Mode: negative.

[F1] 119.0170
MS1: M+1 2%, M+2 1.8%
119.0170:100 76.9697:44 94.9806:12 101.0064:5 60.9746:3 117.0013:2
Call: Likely inorganic or metal-containing ion. Confidence 0.80. Observed at 43.5 min.

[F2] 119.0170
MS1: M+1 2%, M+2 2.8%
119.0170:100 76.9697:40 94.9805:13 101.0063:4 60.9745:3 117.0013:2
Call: Likely inorganic or metal-containing ion. Confidence 0.80. Observed at 44.1 min.

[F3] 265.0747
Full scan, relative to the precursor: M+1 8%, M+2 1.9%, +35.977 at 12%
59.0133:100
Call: Small ions: 59.0133 C2H3O2-. Candidate ion formulas, none certain: C10H17O6S- 0.26. Observed at 43.4 min.

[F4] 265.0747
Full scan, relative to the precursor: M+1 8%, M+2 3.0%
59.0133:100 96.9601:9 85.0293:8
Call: Candidate ion formulas, none certain: C10H17O6S- 0.53; C12H14N2O3P- 0.16. Top candidate: [M-H]- of C10H18O6S. Assuming C10H17O6S-: fragment formulas: 96.9601 HO4S-, 85.0293 C4H5O2-, 59.0133 C2H3O2-. Observed at 44.3 min.

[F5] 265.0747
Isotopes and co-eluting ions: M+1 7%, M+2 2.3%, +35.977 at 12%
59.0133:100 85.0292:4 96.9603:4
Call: Candidate ion formulas, none certain: C10H17O6S- 0.58; C12H14N2O3P- 0.10. Top candidate: [M-H]- of C10H18O6S. Assuming C10H17O6S-: peaks explained: 96.9603 HO4S-, 85.0292 C4H5O2-, 59.0133 C2H3O2-. Observed at 42.9 min.

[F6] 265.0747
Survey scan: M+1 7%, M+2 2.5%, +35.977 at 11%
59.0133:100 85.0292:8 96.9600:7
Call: Candidate ion formulas, none certain: C10H17O6S- 0.77; C13H14ClN2O2- 0.12. Top candidate: [M-H]- of C10H18O6S. Assuming C10H17O6S-: main product ions: 96.9600 HO4S-, 85.0292 C4H5O2-, 59.0133 C2H3O2-. Observed at 45.0 min.

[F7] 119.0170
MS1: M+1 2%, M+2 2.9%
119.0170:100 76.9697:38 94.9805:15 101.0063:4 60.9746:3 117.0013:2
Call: Likely inorganic or metal-containing ion. Confidence 0.80. Observed at 43.1 min.

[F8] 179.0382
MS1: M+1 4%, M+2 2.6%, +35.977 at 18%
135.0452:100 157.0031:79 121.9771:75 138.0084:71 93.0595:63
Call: Tentative composition C6H11O4S-. This scan alone may not settle the call. Much of the strong signal is not assigned to this ion. Observed at 44.9 min.

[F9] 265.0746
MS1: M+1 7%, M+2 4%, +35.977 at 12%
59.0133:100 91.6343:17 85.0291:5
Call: Tentative composition C10H17O6S-. Confidence 0.60. Observed at 42.5 min.
Peak formulas, by exact mass: 59.0133 = C2H3O2-; 85.0291 = C4H5O2- (C6H12O4S lost)

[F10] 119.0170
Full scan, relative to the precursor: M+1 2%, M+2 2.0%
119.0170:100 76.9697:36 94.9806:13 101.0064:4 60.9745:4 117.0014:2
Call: Likely inorganic or metal-containing ion. Confidence 0.80. Observed at 42.5 min.

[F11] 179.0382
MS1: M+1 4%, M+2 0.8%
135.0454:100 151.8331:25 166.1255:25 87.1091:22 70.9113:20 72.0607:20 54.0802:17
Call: Tentative composition C6H11O4S-. This scan alone may not settle the call. Observed at 43.2 min.

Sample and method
Source: Mus musculus
Instrument: Thermo Exactive Plus Orbitrap
Preparation in this study: BMDMs stimulated 9 h, harvested in cold saline; three-phase chloroform/methanol/water extraction, aqueous phase dried; HILIC amide column, Q Exactive Orbitrap, positive and negative mode, data-dependent MS2.
Treatment: cystine starvation
Time: 9 h
Genotype: wild type
Material: bone marrow-derived macrophages
Method: HILIC, negative mode
Title: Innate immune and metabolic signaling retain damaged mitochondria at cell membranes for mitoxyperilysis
